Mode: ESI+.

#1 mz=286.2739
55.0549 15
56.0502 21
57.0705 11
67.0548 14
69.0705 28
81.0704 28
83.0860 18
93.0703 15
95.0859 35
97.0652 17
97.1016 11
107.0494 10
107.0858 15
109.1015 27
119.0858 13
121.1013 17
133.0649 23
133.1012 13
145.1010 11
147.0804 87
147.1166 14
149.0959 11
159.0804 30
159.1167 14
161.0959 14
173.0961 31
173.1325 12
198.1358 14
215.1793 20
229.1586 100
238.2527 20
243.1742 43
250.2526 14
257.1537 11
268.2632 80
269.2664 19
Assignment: Ion C17H36NO2+, likely [M+H]+ of C17H35NO2; structure open. RT = 7.8 min

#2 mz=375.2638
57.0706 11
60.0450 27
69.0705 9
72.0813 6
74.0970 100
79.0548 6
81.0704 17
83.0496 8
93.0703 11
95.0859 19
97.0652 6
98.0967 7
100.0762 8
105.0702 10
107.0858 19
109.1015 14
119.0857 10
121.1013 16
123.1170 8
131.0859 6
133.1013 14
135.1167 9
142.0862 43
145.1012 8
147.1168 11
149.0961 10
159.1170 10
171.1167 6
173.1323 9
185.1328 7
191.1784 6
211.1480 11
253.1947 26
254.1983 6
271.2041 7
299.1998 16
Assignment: Ion formula probably C22H35N2O3+. A better scan would help confirm this. RT = 7.9 min.
Fragment ions: m/z 57.0706 C4H9+; m/z 60.0450 C2H6NO+; m/z 69.0705 C5H9+; m/z 72.0813 C4H10N+; m/z 74.0970 C4H12N+; m/z 79.0548 C6H7+; m/z 81.0704 C6H9+; m/z 83.0496 C5H7O+; m/z 93.0703 C7H9+; m/z 95.0859 C7H11+; m/z 97.0652 C6H9O+; m/z 98.0967 C6H12N+; m/z 100.0762 C5H10NO+; m/z 105.0702 C8H9+; m/z 107.0858 C8H11+; m/z 109.1015 C8H13+; m/z 119.0857 C9H11+; m/z 142.0862 C7H12NO2+; m/z 149.0961 C10H13O+; m/z 211.1480 C16H19+; m/z 253.1947 C19H25+

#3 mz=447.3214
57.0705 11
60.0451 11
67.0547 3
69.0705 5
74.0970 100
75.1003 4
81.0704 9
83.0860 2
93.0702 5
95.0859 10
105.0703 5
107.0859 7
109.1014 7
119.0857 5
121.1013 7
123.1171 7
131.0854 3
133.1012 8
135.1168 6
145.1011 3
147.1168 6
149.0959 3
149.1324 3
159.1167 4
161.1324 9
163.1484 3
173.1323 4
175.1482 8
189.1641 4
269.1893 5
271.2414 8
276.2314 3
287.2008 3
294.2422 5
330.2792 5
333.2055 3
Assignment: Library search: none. Formula: undetermined. Fragments with one fitting formula: 109.1014 C8H13+, 107.0859 C8H11+, 105.0703 C8H9+, 95.0859 C7H11+, 93.0702 C7H9+, 81.0704 C6H9+. RT = 7.8 min

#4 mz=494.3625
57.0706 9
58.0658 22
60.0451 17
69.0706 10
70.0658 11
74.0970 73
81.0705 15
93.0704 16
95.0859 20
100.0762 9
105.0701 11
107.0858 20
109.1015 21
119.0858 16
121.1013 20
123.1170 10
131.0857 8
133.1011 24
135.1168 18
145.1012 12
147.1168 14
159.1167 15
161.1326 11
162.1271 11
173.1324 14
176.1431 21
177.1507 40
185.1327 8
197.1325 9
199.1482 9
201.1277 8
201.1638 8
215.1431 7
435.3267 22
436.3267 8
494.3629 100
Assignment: Ion formula probably C32H48NO3+. RT = 7.8 min.
Fragment ions: m/z 57.0706 C4H9+; m/z 58.0658 C3H8N+; m/z 60.0451 C2H6NO+; m/z 69.0706 C5H9+; m/z 70.0658 C4H8N+; m/z 74.0970 C4H12N+; m/z 81.0705 C6H9+; m/z 93.0704 C7H9+; m/z 95.0859 C7H11+; m/z 100.0762 C5H10NO+; m/z 105.0701 C8H9+; m/z 107.0858 C8H11+; m/z 109.1015 C8H13+; m/z 119.0858 C9H11+; m/z 162.1271 C11H16N+; m/z 176.1431 C12H18N+; m/z 177.1507 C12H19N+•; m/z 197.1325 C15H17+; m/z 199.1482 C15H19+; m/z 201.1277 C14H17O+; m/z 201.1638 C15H21+; m/z 215.1431 C15H19O+; m/z 435.3267 C30H43O2+; m/z 494.3629 C32H48NO3+ (precursor)

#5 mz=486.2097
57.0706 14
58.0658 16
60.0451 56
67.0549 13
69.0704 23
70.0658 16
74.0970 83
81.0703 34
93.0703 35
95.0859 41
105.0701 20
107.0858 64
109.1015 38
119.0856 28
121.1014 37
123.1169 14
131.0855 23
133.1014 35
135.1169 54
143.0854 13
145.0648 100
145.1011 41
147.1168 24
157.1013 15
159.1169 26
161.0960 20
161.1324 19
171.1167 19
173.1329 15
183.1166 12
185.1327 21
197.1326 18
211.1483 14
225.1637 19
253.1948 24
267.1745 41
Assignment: Ion formula probably C24H33NNaO8+. Another ion of the same compound would help confirm this. RT = 7.8 min.
Fragment ions: m/z 57.0706 C4H9+; m/z 58.0658 C3H8N+; m/z 60.0451 C2H6NO+; m/z 67.0549 C5H7+; m/z 69.0704 C5H9+; m/z 70.0658 C4H8N+; m/z 74.0970 C4H12N+; m/z 81.0703 C6H9+; m/z 93.0703 C7H9+; m/z 95.0859 C7H11+; m/z 105.0701 C8H9+; m/z 107.0858 C8H11+; m/z 109.1015 C8H13+; m/z 119.0856 C9H11+; m/z 143.0854 C11H11+; m/z 145.0648 C10H9O+; m/z 161.0960 C11H13O+; m/z 183.1166 C14H15+; m/z 197.1326 C15H17+; m/z 211.1483 C16H19+; m/z 225.1637 C17H21+; m/z 253.1948 C19H25+; m/z 267.1745 C19H23O+

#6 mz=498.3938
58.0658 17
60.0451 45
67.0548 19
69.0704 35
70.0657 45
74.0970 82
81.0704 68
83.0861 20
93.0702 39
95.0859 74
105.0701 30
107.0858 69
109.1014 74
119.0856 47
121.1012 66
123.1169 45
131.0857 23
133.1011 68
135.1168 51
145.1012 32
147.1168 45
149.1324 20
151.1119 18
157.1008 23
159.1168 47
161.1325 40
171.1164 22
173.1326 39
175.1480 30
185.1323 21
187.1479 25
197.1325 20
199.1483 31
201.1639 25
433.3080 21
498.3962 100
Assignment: Ion formula probably C32H52NO3+. Class: Prenol lipids. RT = 7.9 min.
Fragment ions: m/z 58.0658 C3H8N+; m/z 60.0451 C2H6NO+; m/z 67.0548 C5H7+; m/z 69.0704 C5H9+; m/z 70.0657 C4H8N+; m/z 74.0970 C4H12N+; m/z 81.0704 C6H9+; m/z 83.0861 C6H11+; m/z 93.0702 C7H9+; m/z 95.0859 C7H11+; m/z 105.0701 C8H9+; m/z 107.0858 C8H11+; m/z 109.1014 C8H13+; m/z 119.0856 C9H11+; m/z 151.1119 C10H15O+; m/z 175.1480 C13H19+; m/z 187.1479 C14H19+; m/z 197.1325 C15H17+; m/z 199.1483 C15H19+; m/z 201.1639 C15H21+; m/z 498.3962 C32H52NO3+ (precursor)

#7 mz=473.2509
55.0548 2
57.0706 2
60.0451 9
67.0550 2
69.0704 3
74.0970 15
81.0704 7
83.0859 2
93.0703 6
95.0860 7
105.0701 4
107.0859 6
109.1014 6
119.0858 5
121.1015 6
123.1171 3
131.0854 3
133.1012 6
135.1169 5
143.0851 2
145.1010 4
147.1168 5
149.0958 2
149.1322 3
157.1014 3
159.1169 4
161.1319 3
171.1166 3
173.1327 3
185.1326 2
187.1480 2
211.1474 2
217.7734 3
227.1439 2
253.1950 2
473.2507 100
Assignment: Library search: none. Formula: undetermined. Fragments with one fitting formula: 149.0958 C10H13O+, 119.0858 C9H11+, 109.1014 C8H13+, 107.0859 C8H11+, 105.0701 C8H9+, 95.0860 C7H11+, 93.0703 C7H9+, 83.0859 C6H11+, 81.0704 C6H9+. RT = 7.8 min

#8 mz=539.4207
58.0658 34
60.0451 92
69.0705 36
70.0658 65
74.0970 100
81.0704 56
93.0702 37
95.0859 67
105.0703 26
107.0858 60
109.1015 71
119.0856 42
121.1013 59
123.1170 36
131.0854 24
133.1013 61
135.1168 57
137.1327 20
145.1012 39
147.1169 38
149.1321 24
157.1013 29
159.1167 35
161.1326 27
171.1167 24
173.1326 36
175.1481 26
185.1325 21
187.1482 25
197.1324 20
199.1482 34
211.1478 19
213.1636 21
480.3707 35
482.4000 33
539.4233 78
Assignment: Ion formula probably C34H55N2O3+. Another ion of the same compound would help confirm this. RT = 7.9 min.
Fragment ions: m/z 58.0658 C3H8N+; m/z 60.0451 C2H6NO+; m/z 69.0705 C5H9+; m/z 70.0658 C4H8N+; m/z 74.0970 C4H12N+; m/z 81.0704 C6H9+; m/z 93.0702 C7H9+; m/z 95.0859 C7H11+; m/z 105.0703 C8H9+; m/z 107.0858 C8H11+; m/z 109.1015 C8H13+; m/z 119.0856 C9H11+; m/z 137.1327 C10H17+; m/z 175.1481 C13H19+; m/z 187.1482 C14H19+; m/z 197.1324 C15H17+; m/z 199.1482 C15H19+; m/z 211.1478 C16H19+; m/z 213.1636 C16H21+; m/z 480.3707 C31H48N2O2+•; m/z 482.4000 C32H52NO2+; m/z 539.4233 C34H55N2O3+ (precursor)

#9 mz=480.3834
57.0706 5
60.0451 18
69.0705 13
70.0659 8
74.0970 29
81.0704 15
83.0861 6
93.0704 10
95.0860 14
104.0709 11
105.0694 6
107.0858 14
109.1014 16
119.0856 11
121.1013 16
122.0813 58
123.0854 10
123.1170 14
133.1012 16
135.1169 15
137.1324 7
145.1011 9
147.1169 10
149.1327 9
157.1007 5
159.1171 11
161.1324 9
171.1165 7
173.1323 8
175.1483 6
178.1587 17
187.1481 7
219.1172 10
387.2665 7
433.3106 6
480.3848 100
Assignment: Ion formula probably C32H50NO2+. Another ion of the same compound would help confirm this. RT = 7.9 min.
Fragment ions: m/z 57.0706 C4H9+; m/z 60.0451 C2H6NO+; m/z 69.0705 C5H9+; m/z 70.0659 C4H8N+; m/z 74.0970 C4H12N+; m/z 81.0704 C6H9+; m/z 83.0861 C6H11+; m/z 93.0704 C7H9+; m/z 95.0860 C7H11+; m/z 104.0709 C4H10NO2+; m/z 105.0694 C8H9+; m/z 107.0858 C8H11+; m/z 109.1014 C8H13+; m/z 119.0856 C9H11+; m/z 137.1324 C10H17+; m/z 175.1483 C13H19+; m/z 178.1587 C12H20N+; m/z 187.1481 C14H19+; m/z 219.1172 C17H15+; m/z 480.3848 C32H50NO2+ (precursor)

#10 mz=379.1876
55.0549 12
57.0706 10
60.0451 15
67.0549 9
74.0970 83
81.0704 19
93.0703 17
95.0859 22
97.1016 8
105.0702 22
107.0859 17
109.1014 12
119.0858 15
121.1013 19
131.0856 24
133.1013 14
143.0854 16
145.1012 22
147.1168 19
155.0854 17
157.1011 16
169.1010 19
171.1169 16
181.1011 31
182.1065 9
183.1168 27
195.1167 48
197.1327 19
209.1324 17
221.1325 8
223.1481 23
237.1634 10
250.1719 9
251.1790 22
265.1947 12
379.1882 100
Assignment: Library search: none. Formula: undetermined. Fragments with one fitting formula: 169.1010 C13H13+, 155.0854 C12H11+, 143.0854 C11H11+, 119.0858 C9H11+, 109.1014 C8H13+, 107.0859 C8H11+, 105.0702 C8H9+, 97.1016 C7H13+, 95.0859 C7H11+, 93.0703 C7H9+. RT = 7.7 min

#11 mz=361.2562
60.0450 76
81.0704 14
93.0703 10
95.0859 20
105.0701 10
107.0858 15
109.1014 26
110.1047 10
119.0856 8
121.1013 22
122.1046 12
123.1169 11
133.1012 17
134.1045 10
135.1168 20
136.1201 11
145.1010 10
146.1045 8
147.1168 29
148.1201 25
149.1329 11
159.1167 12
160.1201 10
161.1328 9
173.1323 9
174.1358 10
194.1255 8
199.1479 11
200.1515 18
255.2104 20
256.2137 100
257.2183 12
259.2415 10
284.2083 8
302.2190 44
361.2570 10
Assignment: Ion C22H34NO3+, likely [M+H]+ of C22H33NO3; structure open. Class: Prenol lipids. What was isolated is the M+1 isotope of that ion. RT = 8.1 min

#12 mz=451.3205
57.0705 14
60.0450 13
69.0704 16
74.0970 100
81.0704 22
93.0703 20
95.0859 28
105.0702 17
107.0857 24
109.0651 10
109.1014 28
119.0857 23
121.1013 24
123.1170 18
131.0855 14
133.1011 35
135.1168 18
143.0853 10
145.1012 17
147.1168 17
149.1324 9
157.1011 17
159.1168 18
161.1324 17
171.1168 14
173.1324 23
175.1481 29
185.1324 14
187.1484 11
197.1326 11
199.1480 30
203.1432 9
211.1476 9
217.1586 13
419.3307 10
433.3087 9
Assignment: Ion formula C30H43O3+; adduct and structure open. RT = 7.8 min.
Fragment ions: m/z 57.0705 C4H9+; m/z 69.0704 C5H9+; m/z 81.0704 C6H9+; m/z 93.0703 C7H9+; m/z 95.0859 C7H11+; m/z 105.0702 C8H9+; m/z 107.0857 C8H11+; m/z 109.0651 C7H9O+; m/z 109.1014 C8H13+; m/z 119.0857 C9H11+; m/z 143.0853 C11H11+; m/z 175.1481 C13H19+; m/z 187.1484 C14H19+; m/z 197.1326 C15H17+; m/z 199.1480 C15H19+; m/z 203.1432 C14H19O+; m/z 211.1476 C16H19+; m/z 217.1586 C15H21O+

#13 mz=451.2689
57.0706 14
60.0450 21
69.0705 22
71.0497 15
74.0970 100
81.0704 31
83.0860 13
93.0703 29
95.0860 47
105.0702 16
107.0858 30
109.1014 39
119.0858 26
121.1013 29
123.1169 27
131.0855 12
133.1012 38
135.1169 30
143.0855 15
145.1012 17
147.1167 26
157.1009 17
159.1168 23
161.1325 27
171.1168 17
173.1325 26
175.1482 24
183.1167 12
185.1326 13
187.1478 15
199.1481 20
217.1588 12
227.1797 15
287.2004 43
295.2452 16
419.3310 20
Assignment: Ion formula probably C25H39O7+. Another ion of the same compound would help confirm this. RT = 7.8 min.
Fragment ions: m/z 57.0706 C4H9+; m/z 69.0705 C5H9+; m/z 71.0497 C4H7O+; m/z 81.0704 C6H9+; m/z 83.0860 C6H11+; m/z 93.0703 C7H9+; m/z 95.0860 C7H11+; m/z 105.0702 C8H9+; m/z 107.0858 C8H11+; m/z 109.1014 C8H13+; m/z 119.0858 C9H11+; m/z 143.0855 C11H11+; m/z 175.1482 C13H19+; m/z 183.1167 C14H15+; m/z 187.1478 C14H19+; m/z 199.1481 C15H19+; m/z 217.1588 C15H21O+; m/z 227.1797 C17H23+; m/z 287.2004 C19H27O2+

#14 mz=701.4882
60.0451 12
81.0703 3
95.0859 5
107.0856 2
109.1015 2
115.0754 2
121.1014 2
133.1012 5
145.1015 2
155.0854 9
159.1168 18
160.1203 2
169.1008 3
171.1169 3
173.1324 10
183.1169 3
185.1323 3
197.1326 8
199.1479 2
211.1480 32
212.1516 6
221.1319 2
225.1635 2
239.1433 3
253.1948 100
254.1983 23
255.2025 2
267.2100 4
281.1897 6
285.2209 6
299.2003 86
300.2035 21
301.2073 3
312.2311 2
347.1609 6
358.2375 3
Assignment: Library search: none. Formula: undetermined. Fragments with one fitting formula: 155.0854 C12H11+. RT = 8.0 min

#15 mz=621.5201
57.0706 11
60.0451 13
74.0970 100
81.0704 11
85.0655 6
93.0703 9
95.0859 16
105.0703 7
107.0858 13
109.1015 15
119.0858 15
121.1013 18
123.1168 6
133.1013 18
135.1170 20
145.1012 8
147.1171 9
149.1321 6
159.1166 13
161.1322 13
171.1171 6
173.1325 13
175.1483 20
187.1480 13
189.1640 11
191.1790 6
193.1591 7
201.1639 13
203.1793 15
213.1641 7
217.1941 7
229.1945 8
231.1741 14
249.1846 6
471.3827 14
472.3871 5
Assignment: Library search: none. Formula: undetermined. Fragments with one fitting formula: 119.0858 C9H11+, 109.1015 C8H13+, 107.0858 C8H11+, 105.0703 C8H9+, 95.0859 C7H11+, 93.0703 C7H9+, 81.0704 C6H9+. RT = 7.8 min

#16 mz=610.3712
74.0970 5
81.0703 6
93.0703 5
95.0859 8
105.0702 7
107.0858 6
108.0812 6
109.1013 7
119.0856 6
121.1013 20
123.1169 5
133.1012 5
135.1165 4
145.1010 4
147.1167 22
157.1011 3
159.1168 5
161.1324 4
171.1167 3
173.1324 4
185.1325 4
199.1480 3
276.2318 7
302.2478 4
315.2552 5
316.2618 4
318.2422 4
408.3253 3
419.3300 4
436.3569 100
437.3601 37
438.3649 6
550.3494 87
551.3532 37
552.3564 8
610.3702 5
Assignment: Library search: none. Formula: undetermined. Fragments with one fitting formula: 119.0856 C9H11+, 109.1013 C8H13+, 108.0812 C7H10N+, 107.0858 C8H11+, 105.0702 C8H9+, 95.0859 C7H11+, 81.0703 C6H9+. RT = 7.9 min

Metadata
Source given for the study: environmental samples
Mass spectrometer: Q Exactive HF
Preparation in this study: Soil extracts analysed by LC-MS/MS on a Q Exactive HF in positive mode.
Method: positive mode LC-MS/MS, Q Exactive HF
Setting: forest
Material: forest soil
Study: Tuebingen Forest Soil Meta-Metabolome
MassIVE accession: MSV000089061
